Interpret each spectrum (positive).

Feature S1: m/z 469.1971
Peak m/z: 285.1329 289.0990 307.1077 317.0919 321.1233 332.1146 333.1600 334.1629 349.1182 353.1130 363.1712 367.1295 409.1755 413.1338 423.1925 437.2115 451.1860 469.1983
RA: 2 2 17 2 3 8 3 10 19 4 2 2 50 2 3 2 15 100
Likely formula C25H28N2O7 ([M+H]+, ion C25H29N2O7+). Observed at 6.1 min.
Fragment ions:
- 469.1983 C25H29N2O7+ precursor
- 451.1860 C25H27N2O6+
- 423.1925 C24H27N2O5+
- 413.1338 C21H21N2O7+
- 409.1755 C23H25N2O5+
- 367.1295 C20H19N2O5+
- 363.1712 C22H23N2O3+
- 353.1130 C19H17N2O5+
- 349.1182 C20H17N2O4+
- 333.1600 C21H21N2O2+
- 321.1233 C19H17N2O3+
- 307.1077 C18H15N2O3+
- 285.1329 C14H21O6+

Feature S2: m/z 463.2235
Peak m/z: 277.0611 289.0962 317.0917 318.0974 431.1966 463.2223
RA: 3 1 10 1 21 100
Tentative formulas, best first: C27H31N2O5+ (score 0.10, explains 64%). Precursor loses CH4O to 431.1966. Observed at 6.1 min.

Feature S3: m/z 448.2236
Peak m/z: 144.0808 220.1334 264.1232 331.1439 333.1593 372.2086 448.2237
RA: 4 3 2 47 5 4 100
Tentative formulas, best first: C26H30N3O4+ (score 0.47, explains 73%). Low-mass fragments fit 144.0808 C10H10N+. Observed at 6.2 min.

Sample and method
Organism or sample type: Phyla scaberrima
Acquired on: Orbitrap Fusion
Sample: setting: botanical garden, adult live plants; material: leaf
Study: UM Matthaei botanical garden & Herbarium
Tags: Plant peptides
